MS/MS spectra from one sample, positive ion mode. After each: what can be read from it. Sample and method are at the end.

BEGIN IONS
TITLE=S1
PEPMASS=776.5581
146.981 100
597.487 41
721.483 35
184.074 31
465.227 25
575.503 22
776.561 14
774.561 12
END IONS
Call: Ion formula probably C45H79NO7P+. RT 10.4 min.

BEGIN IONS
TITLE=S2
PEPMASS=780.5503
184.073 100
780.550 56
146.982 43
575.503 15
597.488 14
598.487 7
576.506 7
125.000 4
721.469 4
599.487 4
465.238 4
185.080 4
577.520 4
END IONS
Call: Ion formula probably C42H80NNaO8P+. Likely class: Glycerophospholipids. RT 9.8 min.

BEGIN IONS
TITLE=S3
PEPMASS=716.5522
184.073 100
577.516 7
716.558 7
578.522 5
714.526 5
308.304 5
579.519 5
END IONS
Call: C40H79NO7P+; most likely C40H78NO7P as [M+H]+. No structure assigned. Likely class: Glycerophospholipids. RT 11.7 min.

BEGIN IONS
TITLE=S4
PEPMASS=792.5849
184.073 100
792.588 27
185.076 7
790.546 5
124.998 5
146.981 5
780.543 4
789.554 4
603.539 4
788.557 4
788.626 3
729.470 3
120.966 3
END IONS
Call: C42H83NO10P+; most likely C42H82NO10P as [M+H]+. No structure assigned. Likely class: Glycerophospholipids. RT 10.9 min.

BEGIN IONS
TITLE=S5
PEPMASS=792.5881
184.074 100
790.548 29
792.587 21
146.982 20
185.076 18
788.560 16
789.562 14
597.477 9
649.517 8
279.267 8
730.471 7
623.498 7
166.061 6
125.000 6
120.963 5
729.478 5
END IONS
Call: Fragments: 279.267 C19H35O+, 166.061 C5H13NO3P+. C46H83NO7P+; most likely C46H82NO7P as [M+H]+. No structure assigned. Likely class: Glycerophospholipids. RT 10.5 min.

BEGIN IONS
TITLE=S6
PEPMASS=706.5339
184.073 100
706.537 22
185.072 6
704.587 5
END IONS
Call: Likely the lipid PC 30:0 (C38H76NO8P, [M+H]+). RT 10.6 min.

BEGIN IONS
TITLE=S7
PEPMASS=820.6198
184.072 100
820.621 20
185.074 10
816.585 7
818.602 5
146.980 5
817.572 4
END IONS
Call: C48H87NO7P+; most likely C48H86NO7P as [M+H]+. No structure assigned. Likely class: Glycerophospholipids. A better scan would help confirm this. RT 11.9 min.

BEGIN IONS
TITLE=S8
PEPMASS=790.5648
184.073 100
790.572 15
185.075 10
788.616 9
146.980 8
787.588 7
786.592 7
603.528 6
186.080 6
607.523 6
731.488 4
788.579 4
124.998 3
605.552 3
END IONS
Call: C42H81NO10P+; most likely C42H80NO10P as [M+H]+. No structure assigned. Likely class: Glycerophospholipids. RT 11.4 min.

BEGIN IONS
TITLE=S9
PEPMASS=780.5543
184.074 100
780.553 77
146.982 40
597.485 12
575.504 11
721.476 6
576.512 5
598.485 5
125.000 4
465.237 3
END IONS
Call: Ion formula probably C42H80NNaO8P+. Likely class: Glycerophospholipids. RT 10.3 min.

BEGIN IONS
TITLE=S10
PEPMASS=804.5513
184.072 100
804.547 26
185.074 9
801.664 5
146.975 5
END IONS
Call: C46H79NO8P+; most likely C46H78NO8P as [M+H]+. No structure assigned. Likely class: Glycerophospholipids. RT 11.9 min.

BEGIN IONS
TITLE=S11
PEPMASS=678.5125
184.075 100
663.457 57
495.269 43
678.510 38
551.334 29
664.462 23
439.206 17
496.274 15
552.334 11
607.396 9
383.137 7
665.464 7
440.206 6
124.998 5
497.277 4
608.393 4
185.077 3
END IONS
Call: Likely the lipid PC 28:0 (C36H72NO8P, [M+H]+). Some main peaks are unassigned, so the spectrum may be mixed. RT 12.3 min.

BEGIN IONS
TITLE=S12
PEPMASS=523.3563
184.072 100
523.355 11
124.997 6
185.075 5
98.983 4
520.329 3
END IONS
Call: Ion formula C26H53NO7P+; adduct and structure open. Likely class: Glycerophospholipids. What was isolated is the M+1 isotope of that ion. RT 7.8 min.

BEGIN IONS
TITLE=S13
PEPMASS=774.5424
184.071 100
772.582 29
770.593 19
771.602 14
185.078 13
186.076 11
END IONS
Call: Ion formula probably C45H77NO7P+. Likely class: Glycerophospholipids. RT 11.7 min.

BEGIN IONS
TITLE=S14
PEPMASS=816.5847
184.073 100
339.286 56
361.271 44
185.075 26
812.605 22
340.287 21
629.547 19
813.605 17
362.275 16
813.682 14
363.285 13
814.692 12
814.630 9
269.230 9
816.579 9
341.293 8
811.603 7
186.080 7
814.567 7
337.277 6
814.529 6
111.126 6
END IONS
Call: Ion formula probably C46H84NNaO7P+. Likely class: Glycerophospholipids. Another ion of the same compound would help confirm this. RT 12.1 min.

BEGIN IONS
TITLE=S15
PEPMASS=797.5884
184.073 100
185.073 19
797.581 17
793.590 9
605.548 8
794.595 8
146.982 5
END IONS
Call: Ion formula probably C45H83NO8P+. RT 11.1 min.

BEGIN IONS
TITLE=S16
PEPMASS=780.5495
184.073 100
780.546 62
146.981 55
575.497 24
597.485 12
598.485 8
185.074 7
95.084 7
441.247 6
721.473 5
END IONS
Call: Ion formula probably C42H80NNaO8P+. Likely class: Glycerophospholipids. RT 9.3 min.

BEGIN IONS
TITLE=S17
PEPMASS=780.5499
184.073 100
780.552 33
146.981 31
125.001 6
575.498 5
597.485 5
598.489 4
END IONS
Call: Ion formula probably C42H80NNaO8P+. Likely class: Glycerophospholipids. RT 10.8 min.

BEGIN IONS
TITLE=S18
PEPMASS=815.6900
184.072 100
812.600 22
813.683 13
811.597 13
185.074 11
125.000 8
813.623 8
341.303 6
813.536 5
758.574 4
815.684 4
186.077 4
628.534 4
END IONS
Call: Likely the lipid SM 42:2;O2 (C47H93N2O6P, [M+H]+). What was isolated is the M+2 isotope of that ion. RT 11.4 min.

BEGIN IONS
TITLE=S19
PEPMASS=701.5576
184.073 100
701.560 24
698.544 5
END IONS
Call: C39H78N2O6P+; most likely C39H77N2O6P as [M+H]+. No structure assigned. A better scan would help confirm this. RT 11.4 min.

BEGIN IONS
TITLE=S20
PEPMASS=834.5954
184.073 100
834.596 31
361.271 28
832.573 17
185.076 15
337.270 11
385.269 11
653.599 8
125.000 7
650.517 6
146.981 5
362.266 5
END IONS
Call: C48H85NO8P+; most likely C48H84NO8P as [M+H]+. No structure assigned. RT 11.7 min.

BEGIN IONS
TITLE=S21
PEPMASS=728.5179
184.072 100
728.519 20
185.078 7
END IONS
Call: C40H75NO8P+; most likely C40H74NO8P as [M+H]+. No structure assigned. Likely class: Glycerophospholipids. A better scan would help confirm this. RT 11.7 min.

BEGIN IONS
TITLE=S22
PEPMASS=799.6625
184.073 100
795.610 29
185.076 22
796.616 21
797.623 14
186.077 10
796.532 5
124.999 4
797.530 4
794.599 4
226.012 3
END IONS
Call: Likely the lipid SM 41:2;O2 (C46H91N2O6P, [M+H]+). RT 11.8 min.

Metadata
Organism or sample type: Homo sapiens
Acquired on: maXis
Clinical group: cystic fibrosis
Material: lung tissue
Extract: ethyl acetate:methanol:water 2:2:1
Title: Cystic Fibrosis Human lung tissue
